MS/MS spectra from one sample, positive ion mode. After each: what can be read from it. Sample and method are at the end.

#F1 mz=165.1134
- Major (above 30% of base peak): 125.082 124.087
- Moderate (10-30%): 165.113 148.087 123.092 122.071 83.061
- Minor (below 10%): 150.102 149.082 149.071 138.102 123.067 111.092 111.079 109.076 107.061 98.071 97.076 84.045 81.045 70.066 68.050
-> Ion formula C8H13N4+; adduct and structure open. A better scan would help confirm this. (p = 0.97). RT = 8.2 min.
Fragment ions: 68.050 C4H6N+ (loss of C4H7N3) | 70.066 C4H8N+ (loss of C4H5N3) | 81.045 C4H5N2+ (loss of C4H8N2) | 83.061 C4H7N2+ (loss of C4H6N2) | 97.076 C5H9N2+ (loss of C3H4N2) | 98.071 C4H8N3+ (loss of C4H5N) | 107.061 C6H7N2+ (loss of C2H6N2) | 109.076 C6H9N2+ (loss of C2H4N2) | 111.092 C6H11N2+ (loss of C2H2N2) | 122.071 C6H8N3+ (loss of C2H5N) | 123.092 C7H11N2+ (loss of CH2N2) | 124.087 C6H10N3+ (loss of C2H3N) | 125.082 C5H9N4+ (loss of C3H4) | 138.102 C7H12N3+ (loss of HCN) | 148.087 C8H10N3+ (loss of NH3) | 149.082 C7H9N4+ (loss of CH4) | 165.113 C8H13N4+ precursor

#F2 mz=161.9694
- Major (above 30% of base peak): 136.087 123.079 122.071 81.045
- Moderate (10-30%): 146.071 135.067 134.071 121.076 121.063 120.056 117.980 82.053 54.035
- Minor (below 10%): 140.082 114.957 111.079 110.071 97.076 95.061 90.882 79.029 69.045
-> Reads as inorganic or metal-containing ion. A better scan would help confirm this. (p = 0.78). RT = 8.2 min

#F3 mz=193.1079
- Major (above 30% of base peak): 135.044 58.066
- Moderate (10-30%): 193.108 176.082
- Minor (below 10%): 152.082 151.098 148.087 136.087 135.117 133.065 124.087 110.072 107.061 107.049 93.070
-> Ion formula probably C9H13N4O+. This ion alone may not settle the call. RT = 8.3 min

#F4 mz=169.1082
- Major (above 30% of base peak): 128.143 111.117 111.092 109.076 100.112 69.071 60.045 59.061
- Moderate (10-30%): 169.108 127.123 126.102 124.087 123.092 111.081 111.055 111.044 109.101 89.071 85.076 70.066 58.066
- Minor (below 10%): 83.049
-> Ion formula C7H13N4O+; adduct and structure open. (p = 0.96). RT = 8.3 min.
Fragment ions: 58.066 C3H8N+ (loss of C4H5N3O) | 59.061 C2H7N2+ (loss of C5H6N2O) | 60.045 C2H6NO+ (loss of C5H7N3) | 69.071 C5H9+ (loss of C2H4N4O) | 70.066 C4H8N+ (loss of C3H5N3O) | 83.049 C5H7O+ (loss of C2H6N4) | 85.076 C4H9N2+ (loss of C3H4N2O) | 89.071 C3H9N2O+ (loss of C4H4N2) | 109.076 C6H9N2+ (loss of CH4N2O) | 111.055 C5H7N2O+ (loss of C2H6N2) | 111.092 C6H11N2+ (loss of CH2N2O) | 124.087 C6H10N3+ (loss of CH3NO) | 126.102 C6H12N3+ (loss of HNCO) | 169.108 C7H13N4O+ precursor

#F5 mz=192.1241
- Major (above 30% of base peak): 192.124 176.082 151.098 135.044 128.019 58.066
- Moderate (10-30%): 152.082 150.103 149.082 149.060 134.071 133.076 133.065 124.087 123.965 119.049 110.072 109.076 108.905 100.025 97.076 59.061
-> Ion formula C9H14N5+; adduct and structure open. A better scan would help confirm this. RT = 8.3 min

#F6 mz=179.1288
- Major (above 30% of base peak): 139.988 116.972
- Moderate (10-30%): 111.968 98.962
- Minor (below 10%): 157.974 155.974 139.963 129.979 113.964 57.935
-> Ion formula C9H15N4+; adduct and structure open. A better scan would help confirm this. Some main peaks are unassigned, so the spectrum may be mixed. RT = 8.3 min

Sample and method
Organism: Homo sapiens
Acquired on: Q Exactive
Study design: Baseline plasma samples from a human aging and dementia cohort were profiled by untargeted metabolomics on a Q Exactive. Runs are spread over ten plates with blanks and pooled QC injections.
Material: blood plasma
Title: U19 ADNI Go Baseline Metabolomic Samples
